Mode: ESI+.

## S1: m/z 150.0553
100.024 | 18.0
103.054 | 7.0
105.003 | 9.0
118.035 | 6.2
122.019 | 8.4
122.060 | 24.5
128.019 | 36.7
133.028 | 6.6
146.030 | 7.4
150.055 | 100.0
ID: Ion formula C8H8NO2+; adduct and structure open. This scan alone may not settle the call. Observed at 0.5 min.

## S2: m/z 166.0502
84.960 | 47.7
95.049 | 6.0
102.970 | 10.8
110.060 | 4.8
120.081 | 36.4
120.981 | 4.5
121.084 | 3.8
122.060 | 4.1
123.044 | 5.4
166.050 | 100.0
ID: Ion formula probably C8H8NO3+. This scan alone may not settle the call. Observed at 0.6 min.

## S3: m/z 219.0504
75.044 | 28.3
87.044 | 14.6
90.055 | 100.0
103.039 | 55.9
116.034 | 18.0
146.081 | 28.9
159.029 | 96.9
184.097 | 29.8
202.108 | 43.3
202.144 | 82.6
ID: Ion formula probably C8H11O7+. This scan alone may not settle the call. Much of the strong signal is not assigned to this ion. Observed at 0.6 min.

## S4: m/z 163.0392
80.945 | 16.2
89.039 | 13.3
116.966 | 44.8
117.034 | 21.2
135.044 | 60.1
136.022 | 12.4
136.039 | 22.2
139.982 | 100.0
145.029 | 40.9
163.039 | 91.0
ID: Ion formula probably C9H7O3+. Observed at 0.6 min.

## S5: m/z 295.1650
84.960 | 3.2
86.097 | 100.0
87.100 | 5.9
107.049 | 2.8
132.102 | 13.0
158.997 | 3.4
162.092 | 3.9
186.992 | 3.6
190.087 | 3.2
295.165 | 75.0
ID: [M+H]+ of C15H22N2O4; a weak lead is Ile-Tyr, CCC(C)C(N)C(=O)NC(Cc1ccc(O)cc1)C(=O)O or something close to it. Confidence 0.52. Observed at 0.7 min.
Peaks: 86.097 C5H12N+ | 132.102 C6H14NO2+ | 295.165 C15H23N2O4+ (precursor)
Structure candidates for C15H22N2O4 [M+H]+, most likely first: H-Leu-Tyr-OH, CC(C)CC(N)C(=O)NC(Cc1ccc(O)cc1)C(=O)O (0.15) | Ile-Tyr, CCC(C)C(N)C(=O)NC(Cc1ccc(O)cc1)C(=O)O (0.05) | not listed (0.80)

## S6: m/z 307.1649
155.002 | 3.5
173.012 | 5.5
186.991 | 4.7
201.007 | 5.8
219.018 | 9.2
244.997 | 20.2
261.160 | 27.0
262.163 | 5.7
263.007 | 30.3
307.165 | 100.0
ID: Probably not a sample metabolite as such: calcium adduct ion, CaC10H27N4O4+. Confidence 0.60. Observed at 0.7 min.

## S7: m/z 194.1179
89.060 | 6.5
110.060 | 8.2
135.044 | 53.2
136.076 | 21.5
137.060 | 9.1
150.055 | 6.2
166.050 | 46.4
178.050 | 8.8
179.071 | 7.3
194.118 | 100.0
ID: Likely formula C11H15NO2 ([M+H]+, ion C11H16NO2+). Confidence 0.84. Observed at 0.7 min.
Peaks: 110.060 C6H8NO+ (C5H8O lost) | 135.044 C8H7O2+ (C3H9N lost) | 136.076 C8H10NO+ (C3H6O lost) | 137.060 C8H9O2+ (C3H7N lost) | 150.055 C8H8NO2+ (C3H8 lost) | 194.118 C11H16NO2+ (precursor)
Structure candidates for C11H15NO2 [M+H]+, most likely first: 1,3-Benzodioxolylbutanamine, CCC(N)Cc1ccc2c(c1)OCO2 (0.07) | CNC(C)Cc1cccc(C(=O)O)c1 (in silico) (0.05) | not listed (0.88)

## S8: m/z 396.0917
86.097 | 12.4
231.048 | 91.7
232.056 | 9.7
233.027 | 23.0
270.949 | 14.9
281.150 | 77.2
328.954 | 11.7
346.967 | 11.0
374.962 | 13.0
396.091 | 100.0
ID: [M+Na]+ of C15H19NO10; a weak lead is DIMBOA + O-Hex, COc1ccc2c(c1)OC(OC1OC(CO)C(O)C(O)C1O)C(=O)N2O or something close to it. This scan alone may not settle the call. Confidence 0.58. Observed at 0.7 min.
Peaks: 86.097 C5H12N+ | 231.048 C7H12NaO7+ | 233.027 C6H10NaO8+ | 396.091 C15H19NNaO10+ (precursor)
Structure candidates for C15H19NO10 [M+Na]+, most likely first: DIMBOA + O-Hex, COc1ccc2c(c1)OC(OC1OC(CO)C(O)C(O)C1O)C(=O)N2O (0.58) | not listed (0.42)

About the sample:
Sample origin: Zea mays
Acquired on: Q-Exactive
Preparation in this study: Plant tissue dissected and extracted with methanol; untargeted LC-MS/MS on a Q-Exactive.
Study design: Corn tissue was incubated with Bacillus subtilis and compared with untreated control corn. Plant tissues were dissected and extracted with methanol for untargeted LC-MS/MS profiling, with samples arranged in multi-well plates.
Extract: methanol
Material: corn plant tissue
Treatment: untreated control
Data set: Corn-Bacillus Interaction V
